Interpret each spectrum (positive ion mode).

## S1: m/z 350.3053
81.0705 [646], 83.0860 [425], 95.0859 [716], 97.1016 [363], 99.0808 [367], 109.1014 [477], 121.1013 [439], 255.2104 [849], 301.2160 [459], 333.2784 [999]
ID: The ion is C22H40NO2+. Estimated probability 0.99. RT = 673 s.
Fragment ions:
81.0705 C6H9+
83.0860 C6H11+
95.0859 C7H11+
97.1016 C7H13+
99.0808 C6H11O+
109.1014 C8H13+
121.1013 C9H13+
255.2104 C19H27+

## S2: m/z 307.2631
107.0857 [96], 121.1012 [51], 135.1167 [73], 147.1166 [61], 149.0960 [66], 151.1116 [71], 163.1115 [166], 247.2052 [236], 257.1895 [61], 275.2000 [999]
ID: The ion is C20H35O2+. Much of the strong signal is not assigned to this ion. RT = 677 s

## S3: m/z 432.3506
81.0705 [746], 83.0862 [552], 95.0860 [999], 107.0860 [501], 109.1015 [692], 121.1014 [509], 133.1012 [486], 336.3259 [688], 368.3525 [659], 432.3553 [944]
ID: Small ions: 133.1012 C10H13+, 121.1014 C9H13+, 109.1015 C8H13+, 107.0860 C8H11+, 95.0860 C7H11+, 83.0862 C6H11+, 81.0705 C6H9+. Ranked ion formulas (unconfirmed): C24H50NO3S+ (87% of fragment height). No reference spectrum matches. RT = 673 s

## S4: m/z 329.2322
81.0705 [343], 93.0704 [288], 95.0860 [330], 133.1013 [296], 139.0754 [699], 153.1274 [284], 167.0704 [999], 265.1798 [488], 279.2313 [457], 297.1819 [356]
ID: Tentative composition C18H33O5+. Estimated probability 0.80. RT = 674 s.
Fragment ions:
81.0705 C6H9+
93.0704 C7H9+
95.0860 C7H11+
133.1013 C10H13+
139.0754 C8H11O2+
153.1274 C10H17O+
167.0704 C9H11O3+
265.1798 C16H25O3+

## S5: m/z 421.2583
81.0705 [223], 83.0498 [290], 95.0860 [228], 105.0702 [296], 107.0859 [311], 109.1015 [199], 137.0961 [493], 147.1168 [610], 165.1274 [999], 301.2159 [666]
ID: C24H37O6+; most likely C24H36O6 as [M+H]+. No structure assigned. Estimated probability 0.86. RT = 664 s.
Fragment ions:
81.0705 C6H9+
83.0498 C5H7O+
95.0860 C7H11+
105.0702 C8H9+
107.0859 C8H11+
109.1015 C8H13+
137.0961 C9H13O+
147.1168 C11H15+
165.1274 C11H17O+

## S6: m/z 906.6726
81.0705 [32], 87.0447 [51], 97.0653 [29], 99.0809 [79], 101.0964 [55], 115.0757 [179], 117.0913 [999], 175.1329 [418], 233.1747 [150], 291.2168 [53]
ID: Likely CC(O)COC(C)COC(C)COC(C)COC(C)COC(C)COC(C)COC(C)COC(C)COC(C)COC(C)COC(C)COC(C)COC(C)COC(C)CO (C45H92O16, [M+NH4]+). Class: Organooxygen compounds. Estimated probability 0.77. RT = 668 s.
Structure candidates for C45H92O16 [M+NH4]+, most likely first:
CC(O)COC(C)COC(C)COC(C)COC(C)COC(C)COC(C)COC(C)COC(C)COC(C)COC(C)COC(C)COC(C)COC(C)COC(C)CO, p=77%
none of these, p=23%
Fragment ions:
87.0447 C4H7O2+
99.0809 C6H11O+
101.0964 C6H13O+
115.0757 C6H11O2+
117.0913 C6H13O2+
175.1329 C9H19O3+
233.1747 C12H25O4+
291.2168 C15H31O5+

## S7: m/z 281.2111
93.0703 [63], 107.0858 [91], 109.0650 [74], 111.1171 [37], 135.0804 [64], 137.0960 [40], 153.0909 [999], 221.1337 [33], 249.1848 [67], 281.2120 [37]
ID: C17H29O3+; most likely C17H28O3 as [M+H]+. No structure assigned. Estimated probability 0.84. RT = 665 s.
Fragment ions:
93.0703 C7H9+
107.0858 C8H11+
109.0650 C7H9O+
135.0804 C9H11O+
153.0909 C9H13O2+
249.1848 C16H25O2+
281.2120 C17H29O3+ precursor

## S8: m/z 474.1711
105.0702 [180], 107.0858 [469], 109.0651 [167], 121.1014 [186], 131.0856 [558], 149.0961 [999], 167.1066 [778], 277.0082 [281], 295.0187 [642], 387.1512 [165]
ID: Small ions: 149.0961 C10H13O+, 131.0856 C10H11+, 121.1014 C9H13+, 109.0651 C7H9O+, 107.0858 C8H11+, 105.0702 C8H9+. No confident formula. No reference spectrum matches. RT = 664 s

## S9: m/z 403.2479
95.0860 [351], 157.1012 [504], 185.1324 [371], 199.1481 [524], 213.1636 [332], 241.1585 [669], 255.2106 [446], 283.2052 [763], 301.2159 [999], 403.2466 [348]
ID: The ion is C24H35O5+. Estimated probability 1.00. RT = 669 s.
Fragment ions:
95.0860 C7H11+
157.1012 C12H13+
185.1324 C14H17+
199.1481 C15H19+
213.1636 C16H21+
241.1585 C17H21O+
255.2106 C19H27+
403.2466 C24H35O5+ precursor

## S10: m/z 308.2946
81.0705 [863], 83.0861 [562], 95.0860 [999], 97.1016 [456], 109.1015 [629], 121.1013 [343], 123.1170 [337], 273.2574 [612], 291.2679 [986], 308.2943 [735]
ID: C20H38NO+; most likely C20H37NO as [M+H]+. No structure assigned. Estimated probability 0.89. RT = 671 s.
Fragment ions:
81.0705 C6H9+
83.0861 C6H11+
95.0860 C7H11+
97.1016 C7H13+
109.1015 C8H13+
121.1013 C9H13+
123.1170 C9H15+
273.2574 C20H33+
308.2943 C20H38NO+ precursor

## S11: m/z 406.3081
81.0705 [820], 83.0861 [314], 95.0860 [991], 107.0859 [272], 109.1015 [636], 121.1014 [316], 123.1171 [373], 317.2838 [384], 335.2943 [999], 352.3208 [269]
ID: Small ions: 123.1171 C9H15+, 121.1014 C9H13+, 109.1015 C8H13+, 107.0859 C8H11+, 95.0860 C7H11+, 83.0861 C6H11+, 81.0705 C6H9+. No confident formula. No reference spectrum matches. RT = 676 s

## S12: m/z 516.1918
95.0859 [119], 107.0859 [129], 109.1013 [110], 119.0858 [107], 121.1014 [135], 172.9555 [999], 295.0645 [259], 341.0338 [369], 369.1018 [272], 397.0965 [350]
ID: Tentative composition C25H36Cl2NO6+. Estimated probability 0.56. RT = 668 s.
Fragment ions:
95.0859 C7H11+
107.0859 C8H11+
109.1013 C8H13+
119.0858 C9H11+
121.1014 C9H13+
172.9555 C7H3Cl2O+
369.1018 C19H23Cl2O3+
397.0965 C20H23Cl2O4+

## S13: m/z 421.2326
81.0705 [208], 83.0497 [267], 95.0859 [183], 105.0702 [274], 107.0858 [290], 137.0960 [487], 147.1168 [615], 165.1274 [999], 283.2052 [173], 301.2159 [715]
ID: Likely Tri(butoxyethyl)phosphate, CCCCOCCOP(=O)(OCCOCCCC)OCCOCCCC (C18H39O7P, [M+Na]+). Class: Organic phosphoric acids and derivatives. This ion alone may not settle the call. Estimated probability 0.85. RT = 664 s.
Fragment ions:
81.0705 C6H9+
83.0497 C5H7O+
95.0859 C7H11+
105.0702 C8H9+
107.0858 C8H11+
137.0960 C9H13O+
147.1168 C11H15+
165.1274 C11H17O+

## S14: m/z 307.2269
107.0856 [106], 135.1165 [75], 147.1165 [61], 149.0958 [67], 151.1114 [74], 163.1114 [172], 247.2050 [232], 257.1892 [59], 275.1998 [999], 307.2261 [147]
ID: C19H31O3+; most likely C19H30O3 as [M+H]+. No structure assigned. RT = 677 s

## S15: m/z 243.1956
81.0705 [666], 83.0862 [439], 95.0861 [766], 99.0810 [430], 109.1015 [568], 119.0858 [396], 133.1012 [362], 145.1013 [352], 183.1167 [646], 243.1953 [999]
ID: Tentative composition C14H27O3+. Estimated probability 0.78. RT = 676 s.
Fragment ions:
81.0705 C6H9+
83.0862 C6H11+
95.0861 C7H11+
99.0810 C6H11O+
109.1015 C8H13+
119.0858 C9H11+
133.1012 C10H13+
145.1013 C11H13+
243.1953 C14H27O3+ precursor

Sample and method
Study organism: Microbiota
MS platform: Q Exactive
Sample: material: coral reef dissolved organic matter; method: Q Exactive
Project: 190325 TX CU18 MCSMAC MeOH H20 FA
Repository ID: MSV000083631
